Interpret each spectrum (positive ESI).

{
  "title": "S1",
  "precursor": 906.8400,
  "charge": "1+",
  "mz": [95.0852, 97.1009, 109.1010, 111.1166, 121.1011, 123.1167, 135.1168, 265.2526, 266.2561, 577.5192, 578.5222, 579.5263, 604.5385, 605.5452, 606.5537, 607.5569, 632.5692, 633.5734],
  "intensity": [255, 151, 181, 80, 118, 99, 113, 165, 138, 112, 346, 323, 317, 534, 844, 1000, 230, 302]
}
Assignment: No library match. Formula: undetermined. Fragments with one fitting formula: 135.1168 C10H15+, 123.1167 C9H15+, 121.1011 C9H13+, 111.1166 C8H15+, 109.1010 C8H13+, 97.1009 C7H13+, 95.0852 C7H11+. RT = 72.7 min

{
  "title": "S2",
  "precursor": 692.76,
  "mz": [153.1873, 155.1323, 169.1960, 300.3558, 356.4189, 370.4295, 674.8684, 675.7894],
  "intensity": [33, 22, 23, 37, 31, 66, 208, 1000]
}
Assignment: Reads as inorganic or metal-containing ion. RT = 71.9 min

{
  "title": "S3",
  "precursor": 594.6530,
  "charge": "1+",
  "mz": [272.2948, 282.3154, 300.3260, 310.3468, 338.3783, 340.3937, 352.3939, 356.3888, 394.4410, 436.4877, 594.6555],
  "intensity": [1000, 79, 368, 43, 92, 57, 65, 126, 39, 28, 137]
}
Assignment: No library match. Formula: undetermined. RT = 74.1 min

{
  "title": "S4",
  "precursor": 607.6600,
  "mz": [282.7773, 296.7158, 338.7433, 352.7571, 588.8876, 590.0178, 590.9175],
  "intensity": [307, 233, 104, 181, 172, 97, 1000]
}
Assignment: Reads as inorganic or metal-containing ion. RT = 73.3 min

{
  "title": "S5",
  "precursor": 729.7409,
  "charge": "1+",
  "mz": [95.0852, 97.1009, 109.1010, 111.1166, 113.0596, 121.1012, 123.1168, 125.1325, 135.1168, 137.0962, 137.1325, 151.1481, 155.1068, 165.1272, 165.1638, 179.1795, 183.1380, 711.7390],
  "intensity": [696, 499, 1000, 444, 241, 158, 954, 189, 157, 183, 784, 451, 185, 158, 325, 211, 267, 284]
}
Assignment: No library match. Formula: undetermined. Fragments with one fitting formula: 165.1638 C12H21+, 155.1068 C9H15O2+, 151.1481 C11H19+, 137.1325 C10H17+, 137.0962 C9H13O+, 135.1168 C10H15+, 125.1325 C9H17+, 123.1168 C9H15+, 121.1012 C9H13+, 113.0596 C6H9O2+, 111.1166 C8H15+, 109.1010 C8H13+, 97.1009 C7H13+, 95.0852 C7H11+. RT = 70.8 min

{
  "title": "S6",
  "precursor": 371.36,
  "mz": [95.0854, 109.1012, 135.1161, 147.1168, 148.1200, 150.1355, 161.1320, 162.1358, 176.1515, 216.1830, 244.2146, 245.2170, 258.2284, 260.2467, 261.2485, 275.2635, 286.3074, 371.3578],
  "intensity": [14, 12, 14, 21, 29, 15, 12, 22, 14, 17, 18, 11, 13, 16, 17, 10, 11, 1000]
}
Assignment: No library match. Formula: undetermined. Fragments with one fitting formula: 161.1320 C12H17+, 147.1168 C11H15+, 135.1161 C10H15+, 109.1012 C8H13+, 95.0854 C7H11+. RT = 74.0 min

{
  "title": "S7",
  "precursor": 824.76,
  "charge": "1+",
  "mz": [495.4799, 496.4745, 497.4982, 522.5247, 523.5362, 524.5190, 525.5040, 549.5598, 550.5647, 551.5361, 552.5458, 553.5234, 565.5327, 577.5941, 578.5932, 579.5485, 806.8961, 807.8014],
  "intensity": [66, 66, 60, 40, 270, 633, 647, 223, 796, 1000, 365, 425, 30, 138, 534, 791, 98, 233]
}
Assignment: Ion formula probably C51H100NO6+. The selected precursor is its M+2 isotope peak. RT = 71.4 min

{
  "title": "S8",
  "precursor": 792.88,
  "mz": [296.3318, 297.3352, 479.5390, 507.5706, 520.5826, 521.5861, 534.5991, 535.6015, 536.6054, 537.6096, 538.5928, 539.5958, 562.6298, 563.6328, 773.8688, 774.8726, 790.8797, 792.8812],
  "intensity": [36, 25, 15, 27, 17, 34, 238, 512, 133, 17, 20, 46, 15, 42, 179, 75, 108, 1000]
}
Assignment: Ion formula probably C54H112NO+. The selected precursor is its M+2 isotope peak. RT = 73.5 min

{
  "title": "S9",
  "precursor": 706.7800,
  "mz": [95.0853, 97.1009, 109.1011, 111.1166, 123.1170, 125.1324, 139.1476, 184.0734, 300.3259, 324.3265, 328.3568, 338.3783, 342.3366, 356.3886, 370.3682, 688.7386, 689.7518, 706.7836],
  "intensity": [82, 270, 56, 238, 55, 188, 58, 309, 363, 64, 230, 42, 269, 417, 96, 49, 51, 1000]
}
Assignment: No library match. Formula: undetermined. Fragments with one fitting formula: 139.1476 C10H19+, 125.1324 C9H17+, 123.1170 C9H15+, 111.1166 C8H15+, 109.1011 C8H13+, 97.1009 C7H13+, 95.0853 C7H11+. RT = 72.3 min

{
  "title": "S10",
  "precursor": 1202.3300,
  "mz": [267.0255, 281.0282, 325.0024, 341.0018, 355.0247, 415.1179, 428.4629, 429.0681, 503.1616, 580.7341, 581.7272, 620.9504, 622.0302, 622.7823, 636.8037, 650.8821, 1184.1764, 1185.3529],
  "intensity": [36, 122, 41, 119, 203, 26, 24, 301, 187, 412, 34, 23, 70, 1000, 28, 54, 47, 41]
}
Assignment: Reads as siloxane background ion. A better scan would help confirm this. RT = 70.5 min

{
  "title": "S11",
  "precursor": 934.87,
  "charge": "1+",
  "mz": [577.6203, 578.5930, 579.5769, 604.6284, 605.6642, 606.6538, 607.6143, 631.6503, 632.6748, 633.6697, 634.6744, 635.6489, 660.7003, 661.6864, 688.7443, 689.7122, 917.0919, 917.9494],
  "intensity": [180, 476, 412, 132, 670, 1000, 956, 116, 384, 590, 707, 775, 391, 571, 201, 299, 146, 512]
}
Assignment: Ion formula probably C59H114NO6+. The selected precursor is its M+2 isotope peak. RT = 73.4 min

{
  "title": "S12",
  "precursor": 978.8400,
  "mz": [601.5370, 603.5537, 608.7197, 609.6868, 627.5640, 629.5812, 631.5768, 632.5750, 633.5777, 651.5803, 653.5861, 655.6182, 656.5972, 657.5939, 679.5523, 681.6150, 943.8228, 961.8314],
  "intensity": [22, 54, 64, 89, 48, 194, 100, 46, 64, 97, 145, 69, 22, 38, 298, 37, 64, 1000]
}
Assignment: Ion formula probably C63H110NO6+. The selected precursor is its M+2 isotope peak. RT = 71.9 min

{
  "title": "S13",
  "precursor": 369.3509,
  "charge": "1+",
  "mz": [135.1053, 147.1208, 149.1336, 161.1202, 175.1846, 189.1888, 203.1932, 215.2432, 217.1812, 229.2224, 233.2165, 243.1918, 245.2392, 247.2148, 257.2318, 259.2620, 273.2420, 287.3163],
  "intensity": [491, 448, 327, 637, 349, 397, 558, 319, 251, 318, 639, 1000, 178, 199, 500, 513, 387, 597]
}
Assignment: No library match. Formula: undetermined. RT = 73.5 min

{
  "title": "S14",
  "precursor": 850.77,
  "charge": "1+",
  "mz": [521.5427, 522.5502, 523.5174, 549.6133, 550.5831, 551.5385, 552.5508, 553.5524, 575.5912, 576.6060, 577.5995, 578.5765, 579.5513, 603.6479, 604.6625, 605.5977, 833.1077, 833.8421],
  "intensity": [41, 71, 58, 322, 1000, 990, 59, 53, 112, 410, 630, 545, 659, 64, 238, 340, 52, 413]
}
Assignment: Ion formula probably C53H102NO6+. The selected precursor is its M+2 isotope peak. RT = 71.3 min

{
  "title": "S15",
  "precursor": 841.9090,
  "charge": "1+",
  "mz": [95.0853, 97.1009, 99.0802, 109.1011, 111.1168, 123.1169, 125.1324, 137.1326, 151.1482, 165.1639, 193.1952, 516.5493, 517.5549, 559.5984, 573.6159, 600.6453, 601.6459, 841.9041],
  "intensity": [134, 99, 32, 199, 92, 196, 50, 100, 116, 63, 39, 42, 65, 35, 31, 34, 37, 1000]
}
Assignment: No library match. Formula: undetermined. Fragments with one fitting formula: 165.1639 C12H21+, 151.1482 C11H19+, 137.1326 C10H17+, 125.1324 C9H17+, 123.1169 C9H15+, 111.1168 C8H15+, 109.1011 C8H13+, 97.1009 C7H13+, 95.0853 C7H11+. RT = 75.1 min

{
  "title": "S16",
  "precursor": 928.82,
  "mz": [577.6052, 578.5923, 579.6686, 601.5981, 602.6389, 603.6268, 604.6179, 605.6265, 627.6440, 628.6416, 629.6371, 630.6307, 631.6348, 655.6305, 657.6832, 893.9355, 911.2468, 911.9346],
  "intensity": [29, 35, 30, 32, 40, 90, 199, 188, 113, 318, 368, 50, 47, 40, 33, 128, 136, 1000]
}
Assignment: Ion formula probably C59H108NO6+. The selected precursor is its M+2 isotope peak. RT = 71.7 min

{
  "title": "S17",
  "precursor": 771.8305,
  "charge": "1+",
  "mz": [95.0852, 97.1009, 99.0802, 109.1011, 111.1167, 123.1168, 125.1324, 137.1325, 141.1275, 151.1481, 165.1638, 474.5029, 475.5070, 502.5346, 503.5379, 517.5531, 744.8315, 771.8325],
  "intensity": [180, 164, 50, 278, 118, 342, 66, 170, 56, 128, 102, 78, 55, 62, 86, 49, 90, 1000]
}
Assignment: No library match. Formula: undetermined. Fragments with one fitting formula: 165.1638 C12H21+, 151.1481 C11H19+, 141.1275 C9H17O+, 137.1325 C10H17+, 125.1324 C9H17+, 123.1168 C9H15+, 111.1167 C8H15+, 109.1011 C8H13+, 97.1009 C7H13+, 95.0852 C7H11+. RT = 74.0 min

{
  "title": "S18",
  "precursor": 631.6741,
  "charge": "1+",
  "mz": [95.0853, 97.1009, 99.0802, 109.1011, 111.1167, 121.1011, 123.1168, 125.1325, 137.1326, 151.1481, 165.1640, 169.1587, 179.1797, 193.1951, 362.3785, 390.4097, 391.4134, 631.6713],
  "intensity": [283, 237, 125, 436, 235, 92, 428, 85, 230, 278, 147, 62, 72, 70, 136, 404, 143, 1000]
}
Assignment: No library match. Formula: undetermined. Fragments with one fitting formula: 169.1587 C11H21O+, 165.1640 C12H21+, 151.1481 C11H19+, 137.1326 C10H17+, 125.1325 C9H17+, 123.1168 C9H15+, 121.1011 C9H13+, 111.1167 C8H15+, 109.1011 C8H13+, 97.1009 C7H13+, 95.0853 C7H11+. RT = 71.1 min

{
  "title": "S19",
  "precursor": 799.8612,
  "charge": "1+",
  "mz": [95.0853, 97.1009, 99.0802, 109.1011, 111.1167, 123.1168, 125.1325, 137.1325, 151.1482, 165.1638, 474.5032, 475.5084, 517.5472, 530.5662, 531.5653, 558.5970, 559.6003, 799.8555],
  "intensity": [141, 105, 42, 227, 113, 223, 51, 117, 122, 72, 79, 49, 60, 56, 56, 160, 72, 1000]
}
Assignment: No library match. Formula: undetermined. Fragments with one fitting formula: 165.1638 C12H21+, 151.1482 C11H19+, 137.1325 C10H17+, 125.1325 C9H17+, 123.1168 C9H15+, 111.1167 C8H15+, 109.1011 C8H13+, 97.1009 C7H13+, 95.0853 C7H11+. RT = 74.4 min

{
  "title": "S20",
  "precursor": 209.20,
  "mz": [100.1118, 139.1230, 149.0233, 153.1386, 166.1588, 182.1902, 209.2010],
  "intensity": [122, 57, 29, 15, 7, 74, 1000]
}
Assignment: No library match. Formula: undetermined. Fragments with one fitting formula: 166.1588 C11H20N+, 153.1386 C9H17N2+, 139.1230 C8H15N2+, 100.1118 C6H14N+. RT = 75.3 min

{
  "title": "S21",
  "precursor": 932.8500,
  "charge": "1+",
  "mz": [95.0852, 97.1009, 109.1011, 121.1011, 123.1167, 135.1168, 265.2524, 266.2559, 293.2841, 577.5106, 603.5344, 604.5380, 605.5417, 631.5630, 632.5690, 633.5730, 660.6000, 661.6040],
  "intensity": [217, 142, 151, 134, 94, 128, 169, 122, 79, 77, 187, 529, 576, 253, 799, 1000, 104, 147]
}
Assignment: Ion formula probably C59H112NO6+. The selected precursor is its M+2 isotope peak. RT = 72.8 min

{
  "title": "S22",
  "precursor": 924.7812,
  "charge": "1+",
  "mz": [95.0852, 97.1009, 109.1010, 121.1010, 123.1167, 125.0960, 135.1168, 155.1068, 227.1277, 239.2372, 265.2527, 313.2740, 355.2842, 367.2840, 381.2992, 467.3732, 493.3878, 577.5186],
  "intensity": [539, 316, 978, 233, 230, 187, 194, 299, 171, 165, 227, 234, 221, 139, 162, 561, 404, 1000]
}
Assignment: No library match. Formula: undetermined. Fragments with one fitting formula: 155.1068 C9H15O2+, 135.1168 C10H15+, 125.0960 C8H13O+, 123.1167 C9H15+, 121.1010 C9H13+, 109.1010 C8H13+, 97.1009 C7H13+, 95.0852 C7H11+. RT = 70.3 min

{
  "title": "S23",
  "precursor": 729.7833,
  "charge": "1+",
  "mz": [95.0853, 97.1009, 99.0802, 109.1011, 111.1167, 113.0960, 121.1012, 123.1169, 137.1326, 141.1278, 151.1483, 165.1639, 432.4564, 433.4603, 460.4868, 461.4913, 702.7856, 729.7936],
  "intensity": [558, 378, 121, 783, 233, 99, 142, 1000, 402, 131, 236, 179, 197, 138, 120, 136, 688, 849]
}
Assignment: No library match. Formula: undetermined. Fragments with one fitting formula: 165.1639 C12H21+, 151.1483 C11H19+, 141.1278 C9H17O+, 137.1326 C10H17+, 123.1169 C9H15+, 121.1012 C9H13+, 113.0960 C7H13O+, 111.1167 C8H15+, 109.1011 C8H13+, 97.1009 C7H13+, 95.0853 C7H11+. RT = 73.5 min

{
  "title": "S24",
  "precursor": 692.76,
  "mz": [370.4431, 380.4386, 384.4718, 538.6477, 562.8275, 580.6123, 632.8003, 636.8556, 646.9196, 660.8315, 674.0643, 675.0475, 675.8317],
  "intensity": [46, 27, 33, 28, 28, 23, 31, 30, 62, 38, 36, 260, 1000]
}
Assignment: Reads as inorganic or metal-containing ion. A better scan would help confirm this. RT = 73.0 min

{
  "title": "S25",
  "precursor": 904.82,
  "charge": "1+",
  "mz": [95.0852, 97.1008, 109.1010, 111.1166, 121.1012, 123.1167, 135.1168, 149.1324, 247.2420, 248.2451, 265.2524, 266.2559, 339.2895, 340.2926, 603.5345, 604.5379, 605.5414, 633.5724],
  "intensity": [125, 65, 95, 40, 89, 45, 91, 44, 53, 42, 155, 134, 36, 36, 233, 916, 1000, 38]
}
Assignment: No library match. Formula: undetermined. Fragments with one fitting formula: 135.1168 C10H15+, 121.1012 C9H13+, 109.1010 C8H13+, 97.1008 C7H13+, 95.0852 C7H11+. RT = 72.1 min

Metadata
Source: Homo sapiens
Mass spectrometer: LTQ Orbitrap Velos
Preparation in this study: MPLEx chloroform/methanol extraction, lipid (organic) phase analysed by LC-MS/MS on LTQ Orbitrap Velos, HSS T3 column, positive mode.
This injection: material: primary human microvascular endothelial cells; extract: MPLEx chloroform phase (lipids); treatment: icMERS-CoV infection; method: lipidomics, positive mode, HSS T3 column, LTQ Orbitrap Velos; time: 48 h
Data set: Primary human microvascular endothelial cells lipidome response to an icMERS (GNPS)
